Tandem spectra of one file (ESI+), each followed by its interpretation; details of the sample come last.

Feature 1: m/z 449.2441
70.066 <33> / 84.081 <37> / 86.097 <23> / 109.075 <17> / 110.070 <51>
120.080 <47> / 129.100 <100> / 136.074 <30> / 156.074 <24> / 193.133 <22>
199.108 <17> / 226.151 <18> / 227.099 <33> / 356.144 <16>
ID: By mass alone: 120.080 C8H10N+, 109.075 C6H9N2+, 86.097 C5H12N+, 84.081 C5H10N+, 70.066 C4H8N+. It comes off at 3.3 min.

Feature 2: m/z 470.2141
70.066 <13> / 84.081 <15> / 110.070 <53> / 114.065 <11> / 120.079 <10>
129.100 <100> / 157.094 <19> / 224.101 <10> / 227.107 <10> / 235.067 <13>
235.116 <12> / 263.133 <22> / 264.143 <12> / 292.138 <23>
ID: By mass alone: 114.065 C4H8N3O+, 84.081 C5H10N+, 70.066 C4H8N+. It comes off at 3.4 min.

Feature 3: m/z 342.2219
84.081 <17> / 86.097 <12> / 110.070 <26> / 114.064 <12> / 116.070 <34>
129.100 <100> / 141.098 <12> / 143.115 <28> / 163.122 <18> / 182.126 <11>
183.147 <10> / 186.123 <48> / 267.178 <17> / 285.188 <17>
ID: By mass alone: 116.070 C5H10NO2+, 86.097 C5H12N+, 84.081 C5H10N+. It comes off at 3.4 min.

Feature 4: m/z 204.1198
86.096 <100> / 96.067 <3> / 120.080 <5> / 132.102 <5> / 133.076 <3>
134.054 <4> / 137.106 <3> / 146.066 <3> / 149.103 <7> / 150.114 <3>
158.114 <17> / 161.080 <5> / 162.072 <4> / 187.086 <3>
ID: Neutral losses: CH2O2 to 158.114. It comes off at 3.4 min.

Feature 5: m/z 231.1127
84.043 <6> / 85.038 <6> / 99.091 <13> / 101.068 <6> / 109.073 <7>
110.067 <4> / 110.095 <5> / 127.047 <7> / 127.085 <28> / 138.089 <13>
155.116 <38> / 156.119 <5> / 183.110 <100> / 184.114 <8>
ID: Neutral losses: CH4S to 183.110. By mass alone: 99.091 C5H11N2+, 85.038 C3H5N2O+. It comes off at 3.4 min.

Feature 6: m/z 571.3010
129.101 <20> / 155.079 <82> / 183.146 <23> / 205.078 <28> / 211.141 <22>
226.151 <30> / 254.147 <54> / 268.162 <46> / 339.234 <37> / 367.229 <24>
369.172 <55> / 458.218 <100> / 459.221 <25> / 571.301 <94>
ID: No annotation. It comes off at 3.4 min.

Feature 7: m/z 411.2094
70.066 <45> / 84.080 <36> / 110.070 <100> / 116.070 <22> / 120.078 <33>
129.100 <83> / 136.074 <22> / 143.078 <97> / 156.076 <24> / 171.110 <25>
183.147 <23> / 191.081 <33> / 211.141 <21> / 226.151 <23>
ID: By mass alone: 116.070 C5H10NO2+, 84.080 C5H10N+, 70.066 C4H8N+. It comes off at 3.4 min.

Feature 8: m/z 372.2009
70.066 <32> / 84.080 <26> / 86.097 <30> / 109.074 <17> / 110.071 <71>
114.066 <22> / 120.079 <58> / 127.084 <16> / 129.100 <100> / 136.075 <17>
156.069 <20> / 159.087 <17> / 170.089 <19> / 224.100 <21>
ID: By mass alone: 86.097 C5H12N+, 84.080 C5H10N+, 70.066 C4H8N+. It comes off at 3.4 min.

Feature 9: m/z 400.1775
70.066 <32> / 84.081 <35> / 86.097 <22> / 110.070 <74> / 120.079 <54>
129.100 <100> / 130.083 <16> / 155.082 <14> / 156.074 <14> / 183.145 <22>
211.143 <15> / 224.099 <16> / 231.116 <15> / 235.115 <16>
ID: By mass alone: 86.097 C5H12N+, 84.081 C5H10N+, 70.066 C4H8N+. It comes off at 3.4 min.

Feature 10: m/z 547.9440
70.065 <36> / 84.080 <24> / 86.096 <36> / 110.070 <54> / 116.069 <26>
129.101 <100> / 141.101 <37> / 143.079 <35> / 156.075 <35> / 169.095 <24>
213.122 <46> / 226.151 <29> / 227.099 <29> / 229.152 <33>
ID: By mass alone: 116.069 C5H10NO2+, 86.096 C5H12N+, 84.080 C5H10N+, 70.065 C4H8N+. It comes off at 3.4 min.

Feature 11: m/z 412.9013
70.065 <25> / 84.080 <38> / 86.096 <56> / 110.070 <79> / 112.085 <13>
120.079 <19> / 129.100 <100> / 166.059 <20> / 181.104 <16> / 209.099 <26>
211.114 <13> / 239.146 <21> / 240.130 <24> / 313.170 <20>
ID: By mass alone: 86.096 C5H12N+, 84.080 C5H10N+, 70.065 C4H8N+. It comes off at 3.4 min.

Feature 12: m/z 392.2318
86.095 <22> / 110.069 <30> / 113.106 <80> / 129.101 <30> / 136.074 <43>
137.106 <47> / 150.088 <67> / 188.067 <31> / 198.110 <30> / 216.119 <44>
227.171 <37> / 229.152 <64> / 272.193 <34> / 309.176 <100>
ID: By mass alone: 113.106 C6H13N2+, 86.095 C5H12N+. It comes off at 3.4 min.

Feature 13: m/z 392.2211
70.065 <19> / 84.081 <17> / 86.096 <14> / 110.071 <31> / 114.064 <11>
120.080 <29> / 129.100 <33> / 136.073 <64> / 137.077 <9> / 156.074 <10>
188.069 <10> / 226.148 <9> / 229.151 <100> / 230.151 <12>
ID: By mass alone: 120.080 C8H10N+, 86.096 C5H12N+, 84.081 C5H10N+, 70.065 C4H8N+. It comes off at 3.5 min.

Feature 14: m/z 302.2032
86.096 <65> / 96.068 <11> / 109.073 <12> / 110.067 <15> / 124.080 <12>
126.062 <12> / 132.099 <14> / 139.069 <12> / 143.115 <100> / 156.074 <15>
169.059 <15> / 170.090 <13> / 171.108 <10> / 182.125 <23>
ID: By mass alone: 86.096 C5H12N+. It comes off at 3.5 min.

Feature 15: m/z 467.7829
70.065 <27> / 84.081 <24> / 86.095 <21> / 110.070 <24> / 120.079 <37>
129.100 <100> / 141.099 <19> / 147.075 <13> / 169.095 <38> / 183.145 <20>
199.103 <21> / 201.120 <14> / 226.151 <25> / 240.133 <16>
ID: By mass alone: 86.095 C5H12N+, 84.081 C5H10N+, 70.065 C4H8N+. It comes off at 3.5 min.

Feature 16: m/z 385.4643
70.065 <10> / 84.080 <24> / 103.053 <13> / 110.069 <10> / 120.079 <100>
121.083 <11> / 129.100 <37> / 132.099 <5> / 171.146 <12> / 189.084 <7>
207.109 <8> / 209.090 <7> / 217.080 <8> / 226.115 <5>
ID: By mass alone: 84.080 C5H10N+, 70.065 C4H8N+. It comes off at 3.5 min.

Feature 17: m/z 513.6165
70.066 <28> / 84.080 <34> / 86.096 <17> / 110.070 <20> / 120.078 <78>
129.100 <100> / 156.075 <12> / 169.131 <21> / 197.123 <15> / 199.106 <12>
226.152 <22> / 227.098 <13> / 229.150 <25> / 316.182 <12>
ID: By mass alone: 86.096 C5H12N+, 84.080 C5H10N+, 70.066 C4H8N+. It comes off at 3.5 min.

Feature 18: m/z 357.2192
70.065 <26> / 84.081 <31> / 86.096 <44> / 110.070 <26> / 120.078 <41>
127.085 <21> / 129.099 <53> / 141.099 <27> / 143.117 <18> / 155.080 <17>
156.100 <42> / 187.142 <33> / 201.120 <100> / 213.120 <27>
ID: By mass alone: 86.096 C5H12N+, 84.081 C5H10N+, 70.065 C4H8N+. It comes off at 3.5 min.

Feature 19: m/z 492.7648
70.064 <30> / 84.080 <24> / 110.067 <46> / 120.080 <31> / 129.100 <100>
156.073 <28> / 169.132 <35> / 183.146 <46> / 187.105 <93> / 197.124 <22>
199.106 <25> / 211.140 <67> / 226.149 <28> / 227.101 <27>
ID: By mass alone: 120.080 C8H10N+, 84.080 C5H10N+, 70.064 C4H8N+. It comes off at 3.5 min.

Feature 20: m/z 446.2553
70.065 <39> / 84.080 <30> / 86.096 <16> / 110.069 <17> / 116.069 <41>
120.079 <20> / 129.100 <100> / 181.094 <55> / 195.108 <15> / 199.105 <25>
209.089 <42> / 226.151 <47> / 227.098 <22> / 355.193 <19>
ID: Neutral losses: C3H9NO2 to 355.193. By mass alone: 86.096 C5H12N+, 84.080 C5H10N+, 70.065 C4H8N+. It comes off at 3.5 min.

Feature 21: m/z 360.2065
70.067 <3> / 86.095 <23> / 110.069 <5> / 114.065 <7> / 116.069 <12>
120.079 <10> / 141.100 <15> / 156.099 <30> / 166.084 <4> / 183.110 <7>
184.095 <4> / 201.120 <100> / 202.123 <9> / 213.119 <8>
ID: By mass alone: 116.069 C5H10NO2+, 86.095 C5H12N+. It comes off at 3.5 min.

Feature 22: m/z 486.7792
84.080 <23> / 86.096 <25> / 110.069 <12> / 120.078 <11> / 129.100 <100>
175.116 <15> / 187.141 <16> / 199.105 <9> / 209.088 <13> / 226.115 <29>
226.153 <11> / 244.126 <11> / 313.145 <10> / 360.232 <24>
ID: By mass alone: 86.096 C5H12N+, 84.080 C5H10N+. It comes off at 3.5 min.

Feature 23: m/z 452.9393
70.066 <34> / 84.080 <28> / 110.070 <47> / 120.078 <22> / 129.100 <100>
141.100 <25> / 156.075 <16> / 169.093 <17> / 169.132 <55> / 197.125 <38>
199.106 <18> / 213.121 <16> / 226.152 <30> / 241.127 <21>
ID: By mass alone: 84.080 C5H10N+, 70.066 C4H8N+. It comes off at 3.5 min.

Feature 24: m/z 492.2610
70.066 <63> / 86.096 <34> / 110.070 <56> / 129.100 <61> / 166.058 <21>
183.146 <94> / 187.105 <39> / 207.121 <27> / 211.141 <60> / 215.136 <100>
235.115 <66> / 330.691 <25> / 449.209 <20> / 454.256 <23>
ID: By mass alone: 86.096 C5H12N+, 70.066 C4H8N+. It comes off at 3.5 min.

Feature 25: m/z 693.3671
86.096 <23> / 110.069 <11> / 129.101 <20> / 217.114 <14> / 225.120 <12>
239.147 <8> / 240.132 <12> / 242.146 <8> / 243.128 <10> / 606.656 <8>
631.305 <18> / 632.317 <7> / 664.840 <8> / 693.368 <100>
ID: By mass alone: 86.096 C5H12N+. It comes off at 3.6 min.

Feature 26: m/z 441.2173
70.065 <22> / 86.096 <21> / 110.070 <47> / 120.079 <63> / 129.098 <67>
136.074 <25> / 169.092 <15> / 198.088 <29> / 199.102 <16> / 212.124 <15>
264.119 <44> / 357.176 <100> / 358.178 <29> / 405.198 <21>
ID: Neutral losses: 2 H2O to 405.198. By mass alone: 86.096 C5H12N+, 70.065 C4H8N+. It comes off at 3.6 min.

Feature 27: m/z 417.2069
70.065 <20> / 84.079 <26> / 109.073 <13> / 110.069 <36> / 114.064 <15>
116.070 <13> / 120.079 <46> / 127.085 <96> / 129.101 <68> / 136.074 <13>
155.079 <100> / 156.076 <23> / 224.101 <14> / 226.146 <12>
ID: By mass alone: 116.070 C5H10NO2+, 84.079 C5H10N+, 70.065 C4H8N+. It comes off at 3.6 min.

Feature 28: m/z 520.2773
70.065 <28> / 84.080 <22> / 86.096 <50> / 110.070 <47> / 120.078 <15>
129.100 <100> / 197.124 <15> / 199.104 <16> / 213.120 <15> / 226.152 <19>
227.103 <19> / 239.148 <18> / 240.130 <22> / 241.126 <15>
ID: By mass alone: 86.096 C5H12N+, 84.080 C5H10N+, 70.065 C4H8N+. It comes off at 3.6 min.

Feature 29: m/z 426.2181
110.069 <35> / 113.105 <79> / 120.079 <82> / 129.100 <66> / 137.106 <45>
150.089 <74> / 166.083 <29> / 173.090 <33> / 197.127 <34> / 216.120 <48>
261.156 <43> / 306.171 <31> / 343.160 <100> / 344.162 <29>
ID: Unknown. It comes off at 3.6 min.

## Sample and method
Source given for the study: food metagenome
Instrument: maXis
Extract: ethanol
Material: spiced, cooked chicken in chicken biryani
Method: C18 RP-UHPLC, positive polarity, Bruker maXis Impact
Data set: GFOP - Food - Plate5 meat
MassIVE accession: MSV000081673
